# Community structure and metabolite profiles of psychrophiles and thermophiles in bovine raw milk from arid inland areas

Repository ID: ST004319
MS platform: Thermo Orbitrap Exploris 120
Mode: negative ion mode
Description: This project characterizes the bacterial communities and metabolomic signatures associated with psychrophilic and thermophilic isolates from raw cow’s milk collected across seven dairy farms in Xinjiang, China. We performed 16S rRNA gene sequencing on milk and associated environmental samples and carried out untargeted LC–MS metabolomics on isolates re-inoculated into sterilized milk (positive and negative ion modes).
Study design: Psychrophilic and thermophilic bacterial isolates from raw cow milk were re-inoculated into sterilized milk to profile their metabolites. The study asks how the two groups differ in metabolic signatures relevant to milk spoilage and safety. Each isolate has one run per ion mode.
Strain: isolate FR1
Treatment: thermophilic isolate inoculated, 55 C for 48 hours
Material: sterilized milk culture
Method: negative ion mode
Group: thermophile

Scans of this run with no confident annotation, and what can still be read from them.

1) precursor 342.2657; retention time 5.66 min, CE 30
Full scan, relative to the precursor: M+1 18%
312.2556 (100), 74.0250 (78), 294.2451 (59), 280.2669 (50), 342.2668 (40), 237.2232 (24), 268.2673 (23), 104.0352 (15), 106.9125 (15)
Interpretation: Likely Ser-C16:0, CCCCCCCCCCCCCCCC(=O)NC(CO)C(=O)O or a close isomer (C19H37NO4, [M-H]-).
Chance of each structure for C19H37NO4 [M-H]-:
  Ser-C16:0, CCCCCCCCCCCCCCCC(=O)NC(CO)C(=O)O: 86%
  not listed: 14%
Assigned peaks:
  342.2668 C19H36NO4- (precursor)
  312.2556 C18H34NO3- (CH2O lost)
  294.2451 C18H32NO2- (CH4O2 lost)
  280.2669 C18H34NO- (CH2O3 lost)
  237.2232 C16H29O-
  104.0352 C3H6NO3-
  74.0250 C2H4NO2-

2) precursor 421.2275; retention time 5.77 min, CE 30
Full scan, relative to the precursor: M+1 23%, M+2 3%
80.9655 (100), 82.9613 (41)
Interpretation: Ion C20H37O7S-, likely [M-H]- of C20H38O7S; structure open. Class: Fatty Acyls.
Chance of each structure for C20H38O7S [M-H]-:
  Docusate, CCCCC(CC)COC(=O)CC(C(=O)OCC(CC)CCCC)S(=O)(=O)O: 21%
  1,4-dioctoxy-1,4-dioxobutane-2-sulfonic acid, CCCCCCCCOC(=O)CC(C(=O)OCCCCCCCC)S(=O)(=O)O: 6%
  not listed: 73%
Assigned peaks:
  80.9655 HO3S-

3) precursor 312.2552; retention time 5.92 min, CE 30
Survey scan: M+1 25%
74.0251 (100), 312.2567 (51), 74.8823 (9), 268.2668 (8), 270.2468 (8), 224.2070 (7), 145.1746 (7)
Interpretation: Tentatively N-palmitoylglycine, CCCCCCCCCCCCCCCC(=O)NCC(=O)O or a related isomer (C18H35NO3, [M-H]-). Class: Carboxylic acids and derivatives.
Chance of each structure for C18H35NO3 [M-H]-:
  N-palmitoylglycine, CCCCCCCCCCCCCCCC(=O)NCC(=O)O: 61%
  2-acetamidohexadecanoic acid, CCCCCCCCCCCCCCC(NC(C)=O)C(=O)O: 4%
  not listed: 35%
Assigned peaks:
  312.2567 C18H34NO3- (precursor)
  268.2668 C17H34NO- (CO2 lost)
  74.0251 C2H4NO2-

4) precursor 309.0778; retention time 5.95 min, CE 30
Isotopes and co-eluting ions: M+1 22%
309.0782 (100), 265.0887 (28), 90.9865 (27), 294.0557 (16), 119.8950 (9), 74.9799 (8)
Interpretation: Ion C18H13O5-, likely [M-H]- of C18H14O5; structure open.

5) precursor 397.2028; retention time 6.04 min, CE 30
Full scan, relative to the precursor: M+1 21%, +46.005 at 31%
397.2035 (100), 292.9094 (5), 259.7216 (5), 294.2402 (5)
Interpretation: Ion formula probably C24H29O5-.

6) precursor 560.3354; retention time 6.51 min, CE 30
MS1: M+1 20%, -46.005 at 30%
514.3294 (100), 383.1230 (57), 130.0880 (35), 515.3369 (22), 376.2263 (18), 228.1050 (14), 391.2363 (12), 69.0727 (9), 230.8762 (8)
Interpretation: Precursor loses CH2O2 to 514.3294.

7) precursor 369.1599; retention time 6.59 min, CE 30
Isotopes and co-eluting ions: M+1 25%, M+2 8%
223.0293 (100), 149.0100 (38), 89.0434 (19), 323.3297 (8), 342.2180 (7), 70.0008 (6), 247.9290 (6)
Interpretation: Formula candidates: C15H29O8S- 0.14; C15H31O6P2- 0.11.

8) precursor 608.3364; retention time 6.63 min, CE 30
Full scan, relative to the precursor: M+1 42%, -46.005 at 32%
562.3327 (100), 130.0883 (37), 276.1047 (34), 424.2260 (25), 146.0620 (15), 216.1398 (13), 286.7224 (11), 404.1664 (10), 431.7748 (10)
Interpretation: Precursor loses CH2O2 to 562.3327. Formula candidates: C32H51NO8P- 0.76; C34H46N3O7- 0.22. Assuming C32H51NO8P-: assigned ions: 562.3327 C31H49NO6P-, 424.2260 C22H35NO5P-, 404.1664 C21H27NO5P-, 276.1047 C18H14NO2-, 216.1398 C14H18NO-, 146.0620 C9H8NO-, 130.0883 C6H12NO2-.

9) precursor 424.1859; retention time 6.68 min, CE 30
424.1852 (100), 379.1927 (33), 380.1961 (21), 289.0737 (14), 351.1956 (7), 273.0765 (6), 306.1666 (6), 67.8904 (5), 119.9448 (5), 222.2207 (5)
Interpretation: Ion formula probably C25H27O6-. The selected precursor is its M+1 isotope peak.

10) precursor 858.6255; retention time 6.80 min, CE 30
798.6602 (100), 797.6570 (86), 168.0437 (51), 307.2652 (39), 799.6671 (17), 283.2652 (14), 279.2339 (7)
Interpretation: Ion formula probably C47H89NO10P-. The spectrum may be mixed.

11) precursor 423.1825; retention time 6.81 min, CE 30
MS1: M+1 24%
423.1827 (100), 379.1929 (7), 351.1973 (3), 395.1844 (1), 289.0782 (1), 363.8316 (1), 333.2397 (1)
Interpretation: Ion formula probably C25H27O6-.
Chance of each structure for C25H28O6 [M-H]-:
  6,8-Diprenylaromadendrin, CC(C)=CCc1c(O)c(CC=C(C)C)c2c(c1O)C(=O)C(O)C(c1ccc(O)cc1)O2: 20%
  COc1ccc(C2C3=C(CC(C)(C)CC3=O)OC3=C2C(=O)CC(C)(C)C3)cc1C(=O)O: 4%
  not listed: 76%
Assigned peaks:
  423.1827 C25H27O6- (precursor)
  379.1929 C24H27O4- (CO2 lost)
  351.1973 C23H27O3- (C2O3 lost)

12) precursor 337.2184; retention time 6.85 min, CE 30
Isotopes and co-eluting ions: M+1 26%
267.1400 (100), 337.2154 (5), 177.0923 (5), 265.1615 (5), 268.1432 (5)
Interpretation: Ion C23H29O2-, likely [M-H]- of C23H30O2; structure open.
Assigned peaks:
  337.2154 C23H29O2- (precursor)
  267.1400 C18H19O2- (C5H10 lost)
  265.1615 C19H21O- (C4H8O lost)
  177.0923 C11H13O2-

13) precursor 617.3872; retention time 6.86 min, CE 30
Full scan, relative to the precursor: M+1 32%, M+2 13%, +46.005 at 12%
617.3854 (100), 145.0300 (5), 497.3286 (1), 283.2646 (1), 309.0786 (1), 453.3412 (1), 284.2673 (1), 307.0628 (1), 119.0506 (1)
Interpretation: Tentatively 3-O-E-p-coumaroyl alphitolic acid, C=C(C)C1CCC2(C(=O)O)CCC3(C)C(CCC4C5(C)CC(O)C(OC(=O)C=Cc6ccc(O)cc6)C(C)(C)C5CCC43C)C12 or a related isomer (C39H54O6, [M-H]-).
Chance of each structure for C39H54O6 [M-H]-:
  3-O-cis-Coumaroylmaslinic acid, CC1(C)CCC2(C(=O)O)CCC3(C)C(=CCC4C5(C)CC(O)C(OC(=O)C=Cc6ccc(O)cc6)C(C)(C)C5CCC43C)C2C1: 18%
  CC1CCC2(C(=O)O)CCC3(C)C(=CCC4C5(C)CC(O)C(OC(=O)C=Cc6ccc(O)cc6)C(C)(C)C5CCC43C)C2C1C: 17%
  3-O-E-p-coumaroyl alphitolic acid, C=C(C)C1CCC2(C(=O)O)CCC3(C)C(CCC4C5(C)CC(O)C(OC(=O)C=Cc6ccc(O)cc6)C(C)(C)C5CCC43C)C12: 9%
  CC1CC(C(=O)O)C2CCC3(C)C(=CCC4C5(C)CC(O)C(OC(=O)C=Cc6ccc(O)cc6)C(C)(C)C5CCC43C)C2C1C: 8%
  not listed: 48%
Assigned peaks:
  617.3854 C39H53O6- (precursor)
  497.3286 C31H45O5-
  453.3412 C30H45O3-
  309.0786 C18H13O5-
  307.0628 C18H11O5-
  283.2646 C18H35O2-
  145.0300 C9H5O2-
  119.0506 C8H7O-

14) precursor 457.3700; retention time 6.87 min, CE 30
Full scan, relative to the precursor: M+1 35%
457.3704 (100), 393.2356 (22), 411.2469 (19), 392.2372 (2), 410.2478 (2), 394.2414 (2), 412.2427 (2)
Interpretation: Ion formula probably C30H49O3-.

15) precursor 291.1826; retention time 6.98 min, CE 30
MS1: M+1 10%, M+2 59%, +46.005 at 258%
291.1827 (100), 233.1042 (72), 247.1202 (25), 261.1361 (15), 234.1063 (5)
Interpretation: Formula candidates: C14H27O6- 0.74. If right, neutral C14H28O6, [M-H]-. Assuming C14H27O6-: fragments: 261.1361 C12H21O6-, 247.1202 C11H19O6-, 233.1042 C10H17O6-.
